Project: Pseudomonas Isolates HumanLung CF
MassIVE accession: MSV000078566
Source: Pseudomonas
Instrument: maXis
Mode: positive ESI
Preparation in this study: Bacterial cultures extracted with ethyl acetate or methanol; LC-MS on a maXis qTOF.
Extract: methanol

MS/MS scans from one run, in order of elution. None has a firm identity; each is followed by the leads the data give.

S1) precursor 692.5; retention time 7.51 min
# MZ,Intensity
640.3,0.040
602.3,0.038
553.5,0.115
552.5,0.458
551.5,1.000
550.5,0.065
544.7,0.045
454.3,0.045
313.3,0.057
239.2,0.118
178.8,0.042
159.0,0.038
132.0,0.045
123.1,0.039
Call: Likely inorganic or metal-containing ion. Estimated probability 0.80.

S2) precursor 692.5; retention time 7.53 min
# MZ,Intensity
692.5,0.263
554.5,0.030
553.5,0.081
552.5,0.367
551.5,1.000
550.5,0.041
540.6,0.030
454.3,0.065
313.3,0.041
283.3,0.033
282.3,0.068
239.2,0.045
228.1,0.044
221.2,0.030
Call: Likely inorganic or metal-containing ion. Estimated probability 0.80.

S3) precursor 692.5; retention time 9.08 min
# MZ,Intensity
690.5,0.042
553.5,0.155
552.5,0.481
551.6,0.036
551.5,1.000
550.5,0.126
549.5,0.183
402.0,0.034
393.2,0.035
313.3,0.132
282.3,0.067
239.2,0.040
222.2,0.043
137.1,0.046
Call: Likely inorganic or metal-containing ion. Estimated probability 0.80.

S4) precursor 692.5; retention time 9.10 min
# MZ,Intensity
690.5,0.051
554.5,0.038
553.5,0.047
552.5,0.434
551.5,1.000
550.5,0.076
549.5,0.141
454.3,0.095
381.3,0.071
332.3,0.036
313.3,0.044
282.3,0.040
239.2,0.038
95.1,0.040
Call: Likely inorganic or metal-containing ion. Estimated probability 0.80.

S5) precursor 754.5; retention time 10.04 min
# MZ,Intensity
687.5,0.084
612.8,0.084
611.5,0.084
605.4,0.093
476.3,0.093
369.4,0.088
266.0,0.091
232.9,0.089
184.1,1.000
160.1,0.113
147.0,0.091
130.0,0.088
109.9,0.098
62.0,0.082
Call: Tentatively the lipid SM 36:6;O3 (C41H73N2O7P, [M+NH4]+). Estimated probability 0.56.

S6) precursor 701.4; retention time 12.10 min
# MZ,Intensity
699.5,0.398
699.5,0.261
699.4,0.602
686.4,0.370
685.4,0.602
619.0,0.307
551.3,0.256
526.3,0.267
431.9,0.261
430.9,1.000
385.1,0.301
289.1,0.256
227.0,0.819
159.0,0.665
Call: Tentative composition C40H61O10+.
